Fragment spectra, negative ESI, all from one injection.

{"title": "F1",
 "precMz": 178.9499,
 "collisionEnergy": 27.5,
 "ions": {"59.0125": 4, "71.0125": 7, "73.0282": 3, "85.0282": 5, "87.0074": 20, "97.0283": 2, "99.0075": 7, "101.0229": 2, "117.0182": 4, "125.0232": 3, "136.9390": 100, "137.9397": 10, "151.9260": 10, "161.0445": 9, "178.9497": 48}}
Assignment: Likely inorganic or metal-containing ion.

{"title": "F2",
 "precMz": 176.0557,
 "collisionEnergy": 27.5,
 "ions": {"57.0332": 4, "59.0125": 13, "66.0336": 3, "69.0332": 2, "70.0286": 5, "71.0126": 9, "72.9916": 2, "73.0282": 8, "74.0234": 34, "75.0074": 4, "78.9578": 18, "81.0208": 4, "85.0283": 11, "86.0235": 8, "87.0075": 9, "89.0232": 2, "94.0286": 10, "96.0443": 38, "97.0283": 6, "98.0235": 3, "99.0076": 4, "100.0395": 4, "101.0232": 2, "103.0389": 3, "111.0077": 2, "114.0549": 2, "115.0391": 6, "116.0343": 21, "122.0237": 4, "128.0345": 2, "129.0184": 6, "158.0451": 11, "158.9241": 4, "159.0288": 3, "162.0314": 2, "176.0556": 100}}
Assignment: Mass differences fit H2O to 158.0451, 3 H2O to 122.0237, C2H4O2 to 116.0343.

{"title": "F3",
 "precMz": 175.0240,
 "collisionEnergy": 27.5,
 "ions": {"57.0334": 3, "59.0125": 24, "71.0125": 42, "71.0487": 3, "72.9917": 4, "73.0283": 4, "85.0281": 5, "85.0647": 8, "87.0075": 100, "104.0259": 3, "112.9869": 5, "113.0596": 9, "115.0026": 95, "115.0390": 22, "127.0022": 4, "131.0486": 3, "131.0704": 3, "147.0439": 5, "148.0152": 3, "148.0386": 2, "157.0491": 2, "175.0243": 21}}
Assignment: Ion formula probably C6H7O6-. This spectrum alone may not be enough to confirm it.

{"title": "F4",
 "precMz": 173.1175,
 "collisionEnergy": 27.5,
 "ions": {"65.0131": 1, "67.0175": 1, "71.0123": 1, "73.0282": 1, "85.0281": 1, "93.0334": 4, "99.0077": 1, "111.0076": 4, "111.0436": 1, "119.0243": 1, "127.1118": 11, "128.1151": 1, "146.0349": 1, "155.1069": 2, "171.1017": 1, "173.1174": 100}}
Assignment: Mass differences fit H2O to 155.1069, CH2O2 to 127.1118.

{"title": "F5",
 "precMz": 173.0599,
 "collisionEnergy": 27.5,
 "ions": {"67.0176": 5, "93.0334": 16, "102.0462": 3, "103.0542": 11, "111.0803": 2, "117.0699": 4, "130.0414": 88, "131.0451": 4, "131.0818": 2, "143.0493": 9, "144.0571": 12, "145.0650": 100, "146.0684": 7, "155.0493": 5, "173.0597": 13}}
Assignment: Mass differences fit CO to 145.0650. Fragments with one fitting formula: 144.0571 C8H6N3-, 130.0414 C7H4N3-.

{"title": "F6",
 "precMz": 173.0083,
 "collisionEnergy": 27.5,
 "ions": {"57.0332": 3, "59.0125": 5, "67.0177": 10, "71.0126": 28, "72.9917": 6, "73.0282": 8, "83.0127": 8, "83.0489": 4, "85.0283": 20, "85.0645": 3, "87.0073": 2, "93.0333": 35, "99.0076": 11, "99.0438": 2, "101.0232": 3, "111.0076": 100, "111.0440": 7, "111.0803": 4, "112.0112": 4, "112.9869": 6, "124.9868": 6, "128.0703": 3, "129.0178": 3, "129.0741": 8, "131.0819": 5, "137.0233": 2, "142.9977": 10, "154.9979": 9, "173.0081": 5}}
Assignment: Ion formula C6H5O6-; adduct and structure open.

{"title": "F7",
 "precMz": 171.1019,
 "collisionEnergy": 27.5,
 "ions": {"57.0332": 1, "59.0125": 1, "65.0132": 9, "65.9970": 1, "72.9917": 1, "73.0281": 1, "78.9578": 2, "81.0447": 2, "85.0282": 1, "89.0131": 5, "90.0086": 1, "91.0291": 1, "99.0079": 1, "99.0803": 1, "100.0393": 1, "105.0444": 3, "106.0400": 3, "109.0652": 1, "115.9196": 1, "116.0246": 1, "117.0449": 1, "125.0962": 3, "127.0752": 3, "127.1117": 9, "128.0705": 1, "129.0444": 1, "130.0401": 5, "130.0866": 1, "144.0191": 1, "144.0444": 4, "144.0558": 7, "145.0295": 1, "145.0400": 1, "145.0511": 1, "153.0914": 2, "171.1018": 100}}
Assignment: Ion formula probably C9H15O3-. This spectrum alone may not be enough to confirm it.

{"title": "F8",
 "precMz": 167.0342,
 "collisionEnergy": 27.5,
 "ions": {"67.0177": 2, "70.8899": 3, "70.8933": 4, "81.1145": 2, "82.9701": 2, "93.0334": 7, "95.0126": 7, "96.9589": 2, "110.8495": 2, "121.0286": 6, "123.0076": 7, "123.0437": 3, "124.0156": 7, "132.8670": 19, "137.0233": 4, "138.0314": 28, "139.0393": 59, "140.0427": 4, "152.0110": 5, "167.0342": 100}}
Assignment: Mass differences fit CO to 139.0393, C2H2O3 to 93.0334. Fragments with one fitting formula: 138.0314 C5H4N3O2-.

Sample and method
Source given for the study: Cucurbita moschata
MS platform: Q Exactive
Study: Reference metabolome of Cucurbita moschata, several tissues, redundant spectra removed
